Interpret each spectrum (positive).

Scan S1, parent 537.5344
282.2793	100	C18H36NO+
228.4214	17
281.2946	11	C18H37N2+
299.3042	6
112.8255	5
Interpretation: [M+H]+ of C34H68N2O2; a weak lead is N-[2-(hexadecanoylamino)ethyl]hexadecanamide, CCCCCCCCCCCCCCCC(=O)NCCNC(=O)CCCCCCCCCCCCCCC or something close to it. Estimated probability 0.51. Elutes at 3.1 min. CE 50.
Chance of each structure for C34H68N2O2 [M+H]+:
N-[2-(hexadecanoylamino)ethyl]hexadecanamide, CCCCCCCCCCCCCCCC(=O)NCCNC(=O)CCCCCCCCCCCCCCC (42%)
2-hexyl-N-[2-(2-hexyldecanoylamino)ethyl]decanamide, CCCCCCCCC(CCCCCC)C(=O)NCCNC(=O)C(CCCCCC)CCCCCCCC (4%)
not listed (54%)

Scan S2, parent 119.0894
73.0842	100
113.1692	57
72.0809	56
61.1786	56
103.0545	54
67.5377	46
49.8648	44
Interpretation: Ion formula C5H12NO2+; adduct and structure open. What was isolated is the M+1 isotope of that ion. Elutes at 3.1 min. CE 50.

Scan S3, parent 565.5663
310.3096	100	C20H40NO+
282.2785	79	C18H36NO+
281.2951	16	C18H37N2+
147.0120	12
Interpretation: [M+H]+ of C36H72N2O2; a weak lead is N-[2-(hexadecanoylamino)ethyl]octadecanamide, CCCCCCCCCCCCCCCCCC(=O)NCCNC(=O)CCCCCCCCCCCCCCC or something close to it. Estimated probability 0.50. Elutes at 3.1 min. CE 50.
Chance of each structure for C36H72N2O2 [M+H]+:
N-[2-(hexadecanoylamino)ethyl]octadecanamide, CCCCCCCCCCCCCCCCCC(=O)NCCNC(=O)CCCCCCCCCCCCCCC (37%)
not listed (63%)

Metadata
MS platform: Thermo Orbitrap Exploris 240
Sample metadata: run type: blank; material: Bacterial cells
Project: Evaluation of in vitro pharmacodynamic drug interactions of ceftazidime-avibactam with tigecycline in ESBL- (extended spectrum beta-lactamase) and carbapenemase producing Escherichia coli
